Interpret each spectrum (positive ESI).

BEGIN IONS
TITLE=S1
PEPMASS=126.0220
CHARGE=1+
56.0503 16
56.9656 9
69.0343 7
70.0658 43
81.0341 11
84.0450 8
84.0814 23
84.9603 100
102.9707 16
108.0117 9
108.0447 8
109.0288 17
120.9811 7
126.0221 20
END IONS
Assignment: Composition C2H8NO3S+; not identified further. Some main peaks are unassigned, so the spectrum may be mixed. Eluted at 19 s.

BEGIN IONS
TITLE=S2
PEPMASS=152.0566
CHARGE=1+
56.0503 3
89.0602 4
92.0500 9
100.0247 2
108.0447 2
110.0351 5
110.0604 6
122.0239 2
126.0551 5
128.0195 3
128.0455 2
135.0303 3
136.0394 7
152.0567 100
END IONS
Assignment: Composition C5H6N5O+; not identified further. A better scan would help confirm this. Eluted at 22 s.

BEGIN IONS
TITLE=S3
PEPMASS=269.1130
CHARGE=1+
60.0452 18 C2H6NO+
72.0815 11 C4H10N+
84.0814 17 C5H10N+
110.0716 14
116.1072 13 C6H14NO+
136.0757 15 C8H10NO+
137.0458 100 C4H9O5+
152.0706 11 C8H10NO2+
157.9899 20
165.0546 15 C9H9O3+
182.0812 31 C9H12NO3+
203.9952 12
217.9747 15
223.1077 12 C11H15N2O3+
END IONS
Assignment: [M+H]+ of C12H16N2O5; a weak lead is Ser-Tyr, NC(CO)C(=O)NC(Cc1ccc(O)cc1)C(=O)O or something close to it. Likely class: Carboxylic acids and derivatives. Estimated probability 0.56. Eluted at 27 s.
Ranked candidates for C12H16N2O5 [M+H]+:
  Ser-Tyr, NC(CO)C(=O)NC(Cc1ccc(O)cc1)C(=O)O 0.56
  none of these 0.44

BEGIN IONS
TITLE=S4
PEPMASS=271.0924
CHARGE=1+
70.0659 9 C4H8N+
84.0814 36 C5H10N+
85.0289 7 C4H5O2+
97.0289 10 C5H5O2+
98.9846 8
139.0502 100 C6H7N2O2+
140.0343 12 C6H6NO3+
140.0536 8
152.0706 11 C8H10NO2+
157.9899 30
173.1283 11
176.0004 7
203.9956 19
217.9748 19
END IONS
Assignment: Ion C11H15N2O6+, likely [M+H]+ of C11H14N2O6; structure open. Estimated probability 0.77. Eluted at 25 s.
Ranked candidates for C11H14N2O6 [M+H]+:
  1 Beta-ribofuranosylpyridin-4-one 3-carboxamide, NC(=O)c1cn(C2OC(CO)C(O)C2O)ccc1=O 0.13
  none of these 0.87

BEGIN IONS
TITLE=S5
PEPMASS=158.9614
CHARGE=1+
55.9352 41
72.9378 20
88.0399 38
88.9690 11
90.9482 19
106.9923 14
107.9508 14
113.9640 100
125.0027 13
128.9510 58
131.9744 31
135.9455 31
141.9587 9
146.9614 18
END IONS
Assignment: Likely inorganic or metal-containing ion. Estimated probability 0.80. Eluted at 33 s.

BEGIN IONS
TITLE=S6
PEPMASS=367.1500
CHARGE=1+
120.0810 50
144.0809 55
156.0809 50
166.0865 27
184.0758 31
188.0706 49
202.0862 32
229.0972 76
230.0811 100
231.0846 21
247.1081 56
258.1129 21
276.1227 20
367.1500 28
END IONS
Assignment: Fragments with one fitting formula: 156.0809 C11H10N+, 144.0809 C10H10N+, 120.0810 C8H10N+. Eluted at 30 s.

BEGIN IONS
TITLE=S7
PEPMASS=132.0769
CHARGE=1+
72.9378 7
74.0243 66 C2H4NO2+
86.0970 50
87.1003 3
88.0398 44 C3H6NO2+
90.0555 100 C3H8NO2+
91.0588 4
113.9639 8
116.0344 5
132.0768 65 C4H10N3O2+ (precursor)
END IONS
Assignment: Likely Creatine, CN(CC(=O)O)C(=N)N (C4H9N3O2, [M+H]+). Likely class: Carboxylic acids and derivatives. Estimated probability 0.84. Eluted at 26 s.
Ranked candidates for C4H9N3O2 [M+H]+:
  Creatine, CN(CC(=O)O)C(=N)N 0.84
  none of these 0.16

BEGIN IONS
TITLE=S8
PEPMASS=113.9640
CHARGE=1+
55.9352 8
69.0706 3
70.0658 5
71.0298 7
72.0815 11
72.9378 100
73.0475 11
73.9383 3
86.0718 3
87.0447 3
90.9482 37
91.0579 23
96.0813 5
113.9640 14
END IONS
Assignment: Probably not a sample metabolite as such: iron adduct ion, FeC2H4NO+. Estimated probability 0.97. Eluted at 27 s.

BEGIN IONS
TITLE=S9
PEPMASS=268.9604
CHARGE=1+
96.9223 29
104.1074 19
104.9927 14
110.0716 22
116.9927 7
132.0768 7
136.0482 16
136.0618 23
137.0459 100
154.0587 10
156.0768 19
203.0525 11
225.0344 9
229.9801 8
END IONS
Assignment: Unknown. Eluted at 14 s.

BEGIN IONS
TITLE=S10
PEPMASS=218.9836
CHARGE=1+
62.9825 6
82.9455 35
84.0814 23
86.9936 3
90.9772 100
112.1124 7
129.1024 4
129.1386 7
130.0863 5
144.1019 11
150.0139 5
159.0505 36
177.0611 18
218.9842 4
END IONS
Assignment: Unknown. Eluted at 13 s.

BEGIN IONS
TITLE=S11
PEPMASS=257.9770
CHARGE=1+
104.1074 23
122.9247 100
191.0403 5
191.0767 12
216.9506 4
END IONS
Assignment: Likely inorganic or metal-containing ion. A better scan would help confirm this. Estimated probability 0.78. Eluted at 13 s.

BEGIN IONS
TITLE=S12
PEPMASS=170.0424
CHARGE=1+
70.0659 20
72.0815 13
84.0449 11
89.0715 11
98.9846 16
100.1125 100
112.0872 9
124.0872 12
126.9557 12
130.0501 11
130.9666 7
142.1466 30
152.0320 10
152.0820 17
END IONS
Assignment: Ion C5H9NNaO4+, likely [M+Na]+ of C5H9NO4; structure open. Some main peaks are unassigned, so the spectrum may be mixed. Eluted at 18 s.

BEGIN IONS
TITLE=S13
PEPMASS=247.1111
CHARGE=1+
70.0658 100 C4H8N+
71.0692 5
72.0815 10 C4H10N+
84.0450 7 C4H6NO+
86.0970 4 C5H12N+
88.0399 6 C3H6NO2+
97.0289 9 C5H5O2+
118.0865 9 C5H12NO2+
124.0873 14
128.9874 5
130.0498 5 C5H8NO3+
144.0656 6 C6H10NO3+
224.9276 7
247.1113 24 C10H19N2O3S+ (precursor)
END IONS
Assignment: [M+H]+ of C10H18N2O3S; a weak lead is Prolyl-Methionine, CSCCC(NC(=O)C1CCCN1)C(=O)O or something close to it. Likely class: Carboxylic acids and derivatives. Estimated probability 0.52. Eluted at 27 s.
Ranked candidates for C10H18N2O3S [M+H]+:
  Prolyl-Methionine, CSCCC(NC(=O)C1CCCN1)C(=O)O 0.52
  none of these 0.48

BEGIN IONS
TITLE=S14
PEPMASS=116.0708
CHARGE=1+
55.0550 4
70.0658 100 C4H8N+
71.0691 5
72.0814 43 C4H10N+
74.0243 3
116.0708 27 C5H10NO2+ (precursor)
END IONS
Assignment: Tentatively Proline, O=C(O)C1CCCN1 (C5H9NO2, [M+H]+). Likely class: Carboxylic acids and derivatives. Estimated probability 0.66. Eluted at 15 s.
Ranked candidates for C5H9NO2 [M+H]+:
  Proline, O=C(O)C1CCCN1 0.66
  2-imino-3-methylbutanoic acid, CC(C)C(=N)C(=O)O 0.04
  2-(prop-1-enylamino)acetic acid, CC=CNCC(=O)O 0.03
  none of these 0.27

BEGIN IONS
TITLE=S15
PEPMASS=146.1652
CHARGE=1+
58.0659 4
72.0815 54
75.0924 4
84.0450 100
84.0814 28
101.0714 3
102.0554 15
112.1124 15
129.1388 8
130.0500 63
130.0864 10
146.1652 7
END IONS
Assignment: Composition C7H20N3+; not identified further. Some main peaks are unassigned, so the spectrum may be mixed. Eluted at 13 s.

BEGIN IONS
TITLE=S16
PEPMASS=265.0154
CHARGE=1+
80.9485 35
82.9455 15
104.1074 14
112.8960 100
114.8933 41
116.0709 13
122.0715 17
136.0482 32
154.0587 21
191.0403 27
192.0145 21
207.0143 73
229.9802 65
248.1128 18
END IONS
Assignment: Neutral losses: H2O + NH3 to 229.9802. Eluted at 14 s.

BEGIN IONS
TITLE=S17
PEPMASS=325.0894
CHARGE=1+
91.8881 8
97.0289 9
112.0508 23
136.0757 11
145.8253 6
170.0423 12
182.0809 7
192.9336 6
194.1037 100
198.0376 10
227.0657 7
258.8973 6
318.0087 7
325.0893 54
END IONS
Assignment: Tentative composition C13H18NaO8+. A better scan would help confirm this. Some main peaks are unassigned, so the spectrum may be mixed. Eluted at 29 s.

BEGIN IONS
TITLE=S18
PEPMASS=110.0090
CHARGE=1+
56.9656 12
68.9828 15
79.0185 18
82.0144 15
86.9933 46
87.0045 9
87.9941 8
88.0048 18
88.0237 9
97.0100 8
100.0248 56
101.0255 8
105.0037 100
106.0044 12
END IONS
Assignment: Probably not a sample metabolite as such: magnesium adduct ion, MgC3H4NO2+. Estimated probability 0.88. Eluted at 14 s.

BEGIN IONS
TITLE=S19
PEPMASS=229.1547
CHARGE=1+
60.0816 4 C3H10N+ protonated trimethylamine
70.0658 8 C4H8N+ pyrrolinium (proline/pyrrolidine immonium)
72.0815 2 C4H10N+
84.0449 2 C4H6NO+
86.0606 3 C4H8NO+
97.0288 2 C5H5O2+
98.0605 2 C5H8NO+
113.9640 2
128.9509 3
142.0863 15 C7H12NO2+
144.0769 3
161.9608 2
194.0812 2
229.1546 100 C11H21N2O3+ (precursor)
END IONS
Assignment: Likely Tmap, CC(C(=O)N1CCCC1C(=O)[O-])[N+](C)(C)C (C11H21N2O3, [M]+). Estimated probability 0.76. Eluted at 21 s.
Ranked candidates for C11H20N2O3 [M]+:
  Tmap, CC(C(=O)N1CCCC1C(=O)[O-])[N+](C)(C)C 0.76
  none of these 0.24

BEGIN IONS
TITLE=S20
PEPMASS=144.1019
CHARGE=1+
69.0342 3 C4H5O+
70.0658 14 C4H8N+
72.0815 5 C4H10N+
84.0450 4 C4H6NO+
84.9603 7
85.0290 8 C4H5O2+
86.0606 8 C4H8NO+
87.0446 12 C4H7O2+
98.0969 6 C6H12N+
100.1125 9 C6H14N+
104.0710 5 C4H10NO2+
114.0665 7
114.1155 4
144.1019 100 C7H14NO2+ (precursor)
END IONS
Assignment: Tentative composition C7H14NO2+. Estimated probability 0.78. Eluted at 16 s.

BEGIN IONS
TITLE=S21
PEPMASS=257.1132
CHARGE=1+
70.0657 8 C4H8N+
82.0658 8 C5H8N+
86.0971 8 C5H12N+
104.1074 100 C5H14NO+
108.0447 16 C6H6NO+
125.0000 7
125.0711 56 C6H9N2O+
127.0504 6 C5H7N2O2+
144.0768 12
149.0233 4 C8H5O3+
184.0735 5
240.0864 31 C11H14NO5+
241.0902 5
257.1131 89 C11H17N2O5+ (precursor)
END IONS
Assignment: Tentatively 1-(beta-Ribofuranosyl)-1,4-dihydronicotinamide, NC(=O)C1=CN(C2OC(CO)C(O)C2O)C=CC1 (C11H16N2O5, [M+H]+). Estimated probability 0.61. Eluted at 24 s.
Ranked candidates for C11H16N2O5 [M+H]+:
  1-(beta-Ribofuranosyl)-1,4-dihydronicotinamide, NC(=O)C1=CN(C2OC(CO)C(O)C2O)C=CC1 0.61
  none of these 0.39

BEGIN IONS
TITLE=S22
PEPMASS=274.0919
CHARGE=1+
60.0453 19 C2H6NO+
84.0452 19 C4H6NO+
113.0004 15
121.0286 100 C7H5O2+
122.0605 16 C7H8NO+
130.0502 21 C5H8NO3+
133.9666 17
151.0390 24 C8H7O3+
151.9771 17
167.0339 43 C8H7O4+
177.9926 17
179.0344 17 C9H7O4+
197.0446 28 C9H9O5+
274.0922 20 C11H16NO7+ (precursor)
END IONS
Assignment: Likely N-acetylneuraminate, CC(=O)NC1C(O)CC(O)(C(=O)O)OC1C(O)C(O)CO or a close isomer (C11H19NO9, [M+H-2H2O]+). Estimated probability 0.88. Eluted at 18 s.
Ranked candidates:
  5-N-Acetyl-2-deoxy-2,3-didehydro-neuraminic acid, CC(=O)NC1C(O)C=C(C(=O)O)OC1C(O)C(O)CO as [M+H-H2O]+ 0.30
  N-acetylneuraminate, CC(=O)NC1C(O)CC(O)(C(=O)O)OC1C(O)C(O)CO as [M+H-2H2O]+ 0.30
  Aceneuramic acid, CC(=O)NC(C(O)CC(=O)C(=O)O)C(O)C(O)C(O)CO as [M+H-2H2O]+ 0.04
  none of these 0.36

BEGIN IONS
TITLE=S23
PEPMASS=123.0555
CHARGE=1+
56.9656 2
70.0133 3
79.0185 5 C5H3O+
79.0549 1
80.0501 11 C5H6N+
81.0535 1
82.0144 1
88.0237 3
95.0497 2
95.0860 1
96.0449 5 C5H6NO+
97.0082 2
100.0248 3
123.0555 100 C6H7N2O+ (precursor)
END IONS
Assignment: Likely Nicotinamide, NC(=O)c1cccnc1 (C6H6N2O, [M+H]+). Likely class: Pyridines and derivatives. Estimated probability 0.85. Eluted at 27 s.
Ranked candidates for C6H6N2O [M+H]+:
  Nicotinamide, NC(=O)c1cccnc1 0.85
  none of these 0.15

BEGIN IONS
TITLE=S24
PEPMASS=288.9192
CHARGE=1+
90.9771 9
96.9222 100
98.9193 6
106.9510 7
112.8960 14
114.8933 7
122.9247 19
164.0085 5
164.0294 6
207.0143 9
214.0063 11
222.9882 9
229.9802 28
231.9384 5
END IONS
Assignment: Likely inorganic or metal-containing ion. Estimated probability 0.80. Eluted at 14 s.

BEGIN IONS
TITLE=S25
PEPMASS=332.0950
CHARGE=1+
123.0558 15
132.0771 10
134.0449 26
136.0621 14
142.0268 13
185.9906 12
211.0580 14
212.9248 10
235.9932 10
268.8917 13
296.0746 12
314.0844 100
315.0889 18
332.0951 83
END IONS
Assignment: Composition C11H19NNaO9+; not identified further. Eluted at 17 s.

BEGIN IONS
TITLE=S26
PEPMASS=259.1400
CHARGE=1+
81.0341 32 C5H5O+
84.0814 7 C5H10N+
85.0290 8 C4H5O2+
86.0970 100 C5H12N+
88.0399 8 C3H6NO2+
98.9846 44
104.1074 11 C5H14NO+
109.0288 35 C6H5O2+
127.0392 10 C6H7O3+
130.0500 6 C5H8NO3+
143.1179 7 C7H15N2O+
144.0768 41 C5H10N3O2+
148.0604 16 C5H10NO4+
163.0602 6
END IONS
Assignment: Tentative composition C10H19N4O4+. This spectrum alone may not be enough to confirm it. Estimated probability 0.69. Eluted at 21 s.

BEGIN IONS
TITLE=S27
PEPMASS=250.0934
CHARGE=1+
56.9656 4
136.0619 100 C5H6N5+
137.0652 4
178.0541 5
222.0439 17
250.0934 17 C10H12N5O3+ (precursor)
END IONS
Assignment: Composition C10H12N5O3+; not identified further. Estimated probability 1.00. Eluted at 30 s.
Ranked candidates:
  Adenosine, Nc1ncnc2c1ncn2C1OC(CO)C(O)C1O as [M+H-H2O]+ 0.30
  Nc1ncnc2c1ncn2C1OC(CO)=CC1O as [M+H]+ 0.07
  5-(6-aminopurin-9-yl)-3-hydroxyoxolane-2-carbaldehyde, Nc1ncnc2c1ncn2C1CC(O)C(C=O)O1 as [M+H]+ 0.05
  none of these 0.58

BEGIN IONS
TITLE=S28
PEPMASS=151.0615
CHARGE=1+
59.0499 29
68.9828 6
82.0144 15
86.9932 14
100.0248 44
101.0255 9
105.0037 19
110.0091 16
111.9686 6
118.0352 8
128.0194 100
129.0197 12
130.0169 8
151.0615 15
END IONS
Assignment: Tentative composition C6H7N4O+. This spectrum alone may not be enough to confirm it. Some main peaks are unassigned, so the spectrum may be mixed. Eluted at 30 s.

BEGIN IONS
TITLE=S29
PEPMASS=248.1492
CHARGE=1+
56.0503 12 C3H6N+
72.0814 13 C4H10N+
74.0607 33 C3H8NO+
84.0450 20 C4H6NO+
84.0814 11 C5H10N+
85.0289 15 C4H5O2+
86.0970 100 C5H12N+
87.1003 26
97.0289 9 C5H5O2+
118.0865 25 C5H12NO2+
129.1024 39
134.0449 10 C4H8NO4+
183.1129 13
248.1491 18 C11H22NO5+ (precursor)
END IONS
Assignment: Tentative composition C11H22NO5+. Estimated probability 0.78. Eluted at 21 s.

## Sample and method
Species: Homo sapiens
Mass spectrometer: Q Exactive
Study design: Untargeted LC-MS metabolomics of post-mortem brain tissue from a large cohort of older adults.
This injection: material: brain tissue
Title: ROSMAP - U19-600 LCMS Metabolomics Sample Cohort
Tags: brain
MassIVE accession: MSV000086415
